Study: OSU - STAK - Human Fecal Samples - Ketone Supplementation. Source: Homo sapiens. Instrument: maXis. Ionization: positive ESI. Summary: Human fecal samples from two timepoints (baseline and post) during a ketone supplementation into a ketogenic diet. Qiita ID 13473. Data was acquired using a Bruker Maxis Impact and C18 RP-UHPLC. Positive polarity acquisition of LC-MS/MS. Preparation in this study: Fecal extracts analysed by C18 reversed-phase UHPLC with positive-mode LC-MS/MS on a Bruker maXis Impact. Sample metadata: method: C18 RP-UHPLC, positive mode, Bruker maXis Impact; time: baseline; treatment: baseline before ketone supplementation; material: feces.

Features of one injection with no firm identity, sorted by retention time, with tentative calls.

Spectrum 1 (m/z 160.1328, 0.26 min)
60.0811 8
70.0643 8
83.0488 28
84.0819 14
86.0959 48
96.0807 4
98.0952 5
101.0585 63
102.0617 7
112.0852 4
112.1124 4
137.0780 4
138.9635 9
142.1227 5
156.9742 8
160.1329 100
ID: Ion formula C8H18NO2+; adduct and structure open. A better scan would help confirm this.

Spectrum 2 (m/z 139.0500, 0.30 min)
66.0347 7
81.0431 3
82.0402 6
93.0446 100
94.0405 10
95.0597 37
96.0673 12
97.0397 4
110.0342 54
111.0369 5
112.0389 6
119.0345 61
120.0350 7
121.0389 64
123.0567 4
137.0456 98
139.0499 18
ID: [M+H]+ of C6H6N2O2, probably Urocanic acid, O=C(O)C=Cc1cnc[nH]1.

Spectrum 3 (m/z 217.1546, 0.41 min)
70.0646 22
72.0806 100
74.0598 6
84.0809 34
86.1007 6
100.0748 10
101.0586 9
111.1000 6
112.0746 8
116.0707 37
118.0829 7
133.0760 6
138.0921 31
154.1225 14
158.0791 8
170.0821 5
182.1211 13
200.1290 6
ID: C10H21N2O3+; most likely C10H20N2O3 as [M+H]+. No structure assigned. Likely class: Carboxylic acids and derivatives. Confidence 0.78.
Annotated peaks: 70.0646 C4H8N+; 72.0806 C4H10N+; 74.0598 C3H8NO+; 84.0809 C5H10N+; 100.0748 C5H10NO+; 101.0586 C5H9O2+; 112.0746 C6H10NO+; 116.0707 C5H10NO2+; 133.0760 C8H9N2+; 138.0921 C8H12NO+; 154.1225 C9H16NO+

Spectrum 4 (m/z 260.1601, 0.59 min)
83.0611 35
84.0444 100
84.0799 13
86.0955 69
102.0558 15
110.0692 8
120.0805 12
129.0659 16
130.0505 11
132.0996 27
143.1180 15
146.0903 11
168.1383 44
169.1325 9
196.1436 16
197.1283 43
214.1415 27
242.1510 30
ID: [M+H]+ of C11H21N3O4; a weak lead is Gln-Leu, CC(C)CC(NC(=O)C(N)CCC(N)=O)C(=O)O or something close to it. Likely class: Carboxylic acids and derivatives. Confidence 0.51.
Chance of each structure for C11H21N3O4 [M+H]+: Gln-Leu, CC(C)CC(NC(=O)C(N)CCC(N)=O)C(=O)O 0.51; Gln-Ile, CCC(C)C(NC(=O)C(N)CCC(N)=O)C(=O)O 0.05; none of these 0.44
Annotated peaks: 83.0611 C4H7N2+; 84.0444 C4H6NO+; 84.0799 C5H10N+; 86.0955 C5H12N+; 102.0558 C4H8NO2+; 120.0805 C8H10N+; 129.0659 C5H9N2O2+; 130.0505 C5H8NO3+; 143.1180 C7H15N2O+; 168.1383 C10H18NO+; 169.1325 C9H17N2O+; 196.1436 C10H18N3O+; 197.1283 C10H17N2O2+

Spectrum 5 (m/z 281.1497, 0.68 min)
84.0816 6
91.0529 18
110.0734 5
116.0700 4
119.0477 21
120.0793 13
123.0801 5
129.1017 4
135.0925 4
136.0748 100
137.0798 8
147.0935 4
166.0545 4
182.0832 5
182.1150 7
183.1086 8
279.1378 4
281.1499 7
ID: C14H21N2O4+; most likely C14H20N2O4 as [M+H]+. No structure assigned. A better scan would help confirm this. Confidence 0.91.
Chance of each structure for C14H20N2O4 [M+H]+: Tyrosyl-Valine, CC(C)C(NC(=O)C(N)Cc1ccc(O)cc1)C(=O)O 0.09; CCCC(NC(=O)C(N)Cc1ccc(O)cc1)C(=O)O (in silico) 0.03; none of these 0.88
Annotated peaks: 84.0816 C5H10N+; 123.0801 C8H11O+; 129.1017 C6H13N2O+; 136.0748 C8H10NO+; 281.1499 precursor

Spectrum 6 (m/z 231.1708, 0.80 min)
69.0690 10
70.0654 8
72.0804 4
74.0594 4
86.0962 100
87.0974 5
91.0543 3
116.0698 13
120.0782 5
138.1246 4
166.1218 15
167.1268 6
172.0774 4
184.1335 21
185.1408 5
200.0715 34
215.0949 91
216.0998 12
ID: C11H23N2O3+; most likely C11H22N2O3 as [M+H]+. No structure assigned. A better scan would help confirm this. Confidence 0.93.
Annotated peaks: 69.0690 C5H9+; 70.0654 C4H8N+; 72.0804 C4H10N+; 86.0962 C5H12N+; 116.0698 C5H10NO2+; 166.1218 C10H16NO+; 184.1335 C10H18NO2+

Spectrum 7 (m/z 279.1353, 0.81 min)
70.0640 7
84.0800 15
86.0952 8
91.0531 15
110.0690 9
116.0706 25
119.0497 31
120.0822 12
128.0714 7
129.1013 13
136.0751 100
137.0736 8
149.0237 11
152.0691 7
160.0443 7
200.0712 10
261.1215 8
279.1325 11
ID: C14H19N2O4+; most likely C14H18N2O4 as [M+H]+. No structure assigned. Confidence 0.80.
Annotated peaks: 84.0800 C5H10N+; 116.0706 C5H10NO2+; 119.0497 C8H7O+; 128.0714 C6H10NO2+; 129.1013 C6H13N2O+; 136.0751 C8H10NO+; 149.0237 C8H5O3+; 200.0712 C12H10NO2+; 261.1215 C14H17N2O3+; 279.1325 precursor

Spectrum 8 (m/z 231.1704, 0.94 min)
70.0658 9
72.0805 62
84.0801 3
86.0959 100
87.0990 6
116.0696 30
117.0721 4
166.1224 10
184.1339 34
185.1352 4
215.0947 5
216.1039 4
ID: [M+H]+ of C11H22N2O3; a weak lead is H-Ile-Val-OH, CCC(C)C(N)C(=O)NC(C(=O)O)C(C)C or something close to it. Confidence 0.57.
Chance of each structure for C11H22N2O3 [M+H]+: H-Ile-Val-OH, CCC(C)C(N)C(=O)NC(C(=O)O)C(C)C 0.11; Leucylvaline, CC(C)CC(N)C(=O)NC(C(=O)O)C(C)C 0.09; none of these 0.80
Annotated peaks: 70.0658 C4H8N+; 72.0805 C4H10N+; 86.0959 C5H12N+; 116.0696 C5H10NO2+; 166.1224 C10H16NO+; 184.1339 C10H18NO2+

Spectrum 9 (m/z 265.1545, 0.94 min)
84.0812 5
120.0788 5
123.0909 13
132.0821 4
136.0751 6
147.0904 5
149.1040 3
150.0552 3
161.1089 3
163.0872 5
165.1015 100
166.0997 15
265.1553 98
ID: Ion formula probably C14H21N2O3+. A better scan would help confirm this. Confidence 0.74.
Annotated peaks: 84.0812 C5H10N+; 123.0909 C7H11N2+; 136.0751 C8H10NO+; 163.0872 C9H11N2O+; 165.1015 C9H13N2O+; 265.1553 precursor

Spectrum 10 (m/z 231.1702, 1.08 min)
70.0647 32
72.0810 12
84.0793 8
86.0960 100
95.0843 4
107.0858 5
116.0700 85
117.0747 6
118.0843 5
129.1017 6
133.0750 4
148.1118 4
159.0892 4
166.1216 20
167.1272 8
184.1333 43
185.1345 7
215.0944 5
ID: [M+H]+ of C11H22N2O3; a weak lead is H-Ile-Val-OH, CCC(C)C(N)C(=O)NC(C(=O)O)C(C)C or something close to it. Confidence 0.56.
Chance of each structure for C11H22N2O3 [M+H]+: H-Ile-Val-OH, CCC(C)C(N)C(=O)NC(C(=O)O)C(C)C 0.11; Leucylvaline, CC(C)CC(N)C(=O)NC(C(=O)O)C(C)C 0.09; none of these 0.80
Annotated peaks: 70.0647 C4H8N+; 72.0810 C4H10N+; 86.0960 C5H12N+; 107.0858 C8H11+; 116.0700 C5H10NO2+; 129.1017 C6H13N2O+; 133.0750 C8H9N2+; 166.1216 C10H16NO+; 184.1333 C10H18NO2+

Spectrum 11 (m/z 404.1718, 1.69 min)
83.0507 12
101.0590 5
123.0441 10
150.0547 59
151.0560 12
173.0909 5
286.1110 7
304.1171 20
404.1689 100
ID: By mass alone: 173.0909 C7H13N2O3+, 123.0441 C7H7O2+. Ranked ion formulas (unconfirmed): C22H22N5O3+, score 0.35. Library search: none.

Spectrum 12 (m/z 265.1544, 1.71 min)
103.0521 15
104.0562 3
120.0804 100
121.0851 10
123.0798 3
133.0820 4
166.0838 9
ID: [M+H]+ of C14H20N2O3; probably Phenylalanylvaline, CC(C)C(NC(=O)C(N)Cc1ccccc1)C(=O)O or a near isomer. Confidence 0.76.
Chance of each structure for C14H20N2O3 [M+H]+: Phenylalanylvaline, CC(C)C(NC(=O)C(N)Cc1ccccc1)C(=O)O 0.76; none of these 0.24
Annotated peaks: 120.0804 C8H10N+

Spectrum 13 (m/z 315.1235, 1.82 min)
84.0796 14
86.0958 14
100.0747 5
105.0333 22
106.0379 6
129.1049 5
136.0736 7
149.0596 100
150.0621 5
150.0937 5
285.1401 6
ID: By mass alone: 86.0958 C5H12N+. No formula scored well. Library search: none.

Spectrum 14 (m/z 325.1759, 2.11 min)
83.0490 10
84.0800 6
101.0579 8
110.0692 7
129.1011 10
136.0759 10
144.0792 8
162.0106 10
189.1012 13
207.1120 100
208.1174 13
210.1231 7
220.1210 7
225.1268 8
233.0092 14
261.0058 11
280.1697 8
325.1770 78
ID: Ion formula probably C16H25N2O5+. This spectrum alone may not be enough to confirm it. Confidence 0.75.
Annotated peaks: 83.0490 C5H7O+; 84.0800 C5H10N+; 129.1011 C6H13N2O+; 136.0759 C8H10NO+; 189.1012 C11H13N2O+; 207.1120 C11H15N2O2+; 325.1770 precursor

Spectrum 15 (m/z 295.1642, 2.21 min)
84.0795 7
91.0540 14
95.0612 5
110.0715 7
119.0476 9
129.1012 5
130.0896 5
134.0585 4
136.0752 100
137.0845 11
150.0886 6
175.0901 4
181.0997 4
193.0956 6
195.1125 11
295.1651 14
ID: Ion formula probably C15H23N2O4+. A better scan would help confirm this. Confidence 0.80.
Annotated peaks: 91.0540 C7H7+; 129.1012 C6H13N2O+; 136.0752 C8H10NO+; 195.1125 C10H15N2O2+; 295.1651 precursor

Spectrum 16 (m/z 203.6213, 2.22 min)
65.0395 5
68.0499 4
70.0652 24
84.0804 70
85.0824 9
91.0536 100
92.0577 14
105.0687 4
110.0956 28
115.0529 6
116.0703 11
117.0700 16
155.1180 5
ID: No formula scored well. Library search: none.

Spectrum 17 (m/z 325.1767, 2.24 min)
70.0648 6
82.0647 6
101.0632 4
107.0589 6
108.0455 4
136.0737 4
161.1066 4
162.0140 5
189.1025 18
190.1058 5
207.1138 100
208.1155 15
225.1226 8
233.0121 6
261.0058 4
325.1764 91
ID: By mass alone: 82.0647 C5H8N+, 70.0648 C4H8N+. No formula scored well. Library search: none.

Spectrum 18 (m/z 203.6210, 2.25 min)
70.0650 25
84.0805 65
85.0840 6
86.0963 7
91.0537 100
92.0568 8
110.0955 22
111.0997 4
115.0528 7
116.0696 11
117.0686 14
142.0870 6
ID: No formula scored well. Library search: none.

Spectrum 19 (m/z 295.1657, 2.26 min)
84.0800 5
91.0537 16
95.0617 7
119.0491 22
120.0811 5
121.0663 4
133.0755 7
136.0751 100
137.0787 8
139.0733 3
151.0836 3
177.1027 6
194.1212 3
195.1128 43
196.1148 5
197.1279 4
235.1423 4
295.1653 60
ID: [M+H]+ of C15H22N2O4; probably H-Tyr-Leu-OH, CC(C)CC(NC(=O)C(N)Cc1ccc(O)cc1)C(=O)O or a near isomer. Confidence 0.82.
Chance of each structure for C15H22N2O4 [M+H]+: H-Tyr-Ile-OH, CCC(C)C(NC(=O)C(N)Cc1ccc(O)cc1)C(=O)O 0.15; H-Tyr-Leu-OH, CC(C)CC(NC(=O)C(N)Cc1ccc(O)cc1)C(=O)O 0.09; none of these 0.76
Annotated peaks: 84.0800 C5H10N+; 91.0537 C7H7+; 119.0491 C8H7O+; 120.0811 C8H10N+; 133.0755 C8H9N2+; 136.0751 C8H10NO+; 177.1027 C10H13N2O+; 195.1128 C10H15N2O2+; 295.1653 precursor

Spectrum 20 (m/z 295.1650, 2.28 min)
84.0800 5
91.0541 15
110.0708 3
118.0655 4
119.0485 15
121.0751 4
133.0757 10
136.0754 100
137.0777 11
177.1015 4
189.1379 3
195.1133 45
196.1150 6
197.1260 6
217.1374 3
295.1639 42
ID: [M+H]+ of C15H22N2O4; probably H-Tyr-Leu-OH, CC(C)CC(NC(=O)C(N)Cc1ccc(O)cc1)C(=O)O or a near isomer. Likely class: Carboxylic acids and derivatives. Confidence 0.83.
Chance of each structure for C15H22N2O4 [M+H]+: H-Tyr-Ile-OH, CCC(C)C(NC(=O)C(N)Cc1ccc(O)cc1)C(=O)O 0.15; H-Tyr-Leu-OH, CC(C)CC(NC(=O)C(N)Cc1ccc(O)cc1)C(=O)O 0.09; none of these 0.76
Annotated peaks: 84.0800 C5H10N+; 91.0541 C7H7+; 119.0485 C8H7O+; 133.0757 C8H9N2+; 136.0754 C8H10NO+; 195.1133 C10H15N2O2+; 295.1639 precursor

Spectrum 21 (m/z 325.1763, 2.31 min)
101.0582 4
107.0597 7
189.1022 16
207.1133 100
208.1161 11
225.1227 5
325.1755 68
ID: Ranked ion formulas (unconfirmed): C16H25N2O5+, score 0.70. If right, neutral C16H24N2O5, [M+H]+. Assuming C16H25N2O5+: fragment formulas: 225.1227 C11H17N2O3+, 207.1133 C11H15N2O2+, 189.1022 C11H13N2O+, 107.0597 C6H7N2+. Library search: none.

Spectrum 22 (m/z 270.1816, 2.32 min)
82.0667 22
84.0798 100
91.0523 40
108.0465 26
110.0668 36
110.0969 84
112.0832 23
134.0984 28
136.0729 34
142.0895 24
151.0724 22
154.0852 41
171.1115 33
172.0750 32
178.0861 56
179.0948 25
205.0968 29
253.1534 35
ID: Ion formula probably C13H24N3O3+. Confidence 0.56.
Annotated peaks: 84.0798 C5H10N+; 110.0969 C7H12N+; 154.0852 C8H12NO2+; 178.0861 C10H12NO2+; 179.0948 C10H13NO2+•; 253.1534 C13H21N2O3+

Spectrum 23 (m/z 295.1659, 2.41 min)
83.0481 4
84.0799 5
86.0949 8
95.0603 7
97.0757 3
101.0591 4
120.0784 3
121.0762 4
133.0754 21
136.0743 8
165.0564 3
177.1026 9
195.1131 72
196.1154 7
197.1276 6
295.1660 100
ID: Ion formula probably C15H23N2O4+. Confidence 0.61.
Annotated peaks: 83.0481 C5H7O+; 84.0799 C5H10N+; 95.0603 C5H7N2+; 101.0591 C5H9O2+; 121.0762 C7H9N2+; 133.0754 C8H9N2+; 177.1026 C10H13N2O+; 195.1131 C10H15N2O2+; 197.1276 C10H17N2O2+; 295.1660 precursor

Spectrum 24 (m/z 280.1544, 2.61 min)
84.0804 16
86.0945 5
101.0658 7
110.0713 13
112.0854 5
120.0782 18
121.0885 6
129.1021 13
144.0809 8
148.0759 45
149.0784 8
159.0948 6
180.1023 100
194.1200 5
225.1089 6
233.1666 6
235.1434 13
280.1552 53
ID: Ion formula C15H22NO4+; adduct and structure open. A better scan would help confirm this. Confidence 0.91.
Annotated peaks: 84.0804 C5H10N+; 144.0809 C10H10N+; 148.0759 C9H10NO+; 180.1023 C10H14NO2+; 280.1552 precursor

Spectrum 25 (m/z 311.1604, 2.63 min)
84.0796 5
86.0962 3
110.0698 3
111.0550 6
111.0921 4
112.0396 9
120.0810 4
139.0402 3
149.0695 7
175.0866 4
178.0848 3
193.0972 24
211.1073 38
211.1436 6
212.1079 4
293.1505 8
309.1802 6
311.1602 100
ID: Ion formula probably C15H23N2O5+. Confidence 0.59.
Annotated peaks: 86.0962 C5H12N+; 111.0550 C5H7N2O+; 111.0921 C6H11N2+; 112.0396 C5H6NO2+; 120.0810 C8H10N+; 175.0866 C10H11N2O+; 193.0972 C10H13N2O2+; 211.1073 C10H15N2O3+; 211.1436 C11H19N2O2+; 293.1505 C15H21N2O4+; 311.1602 precursor
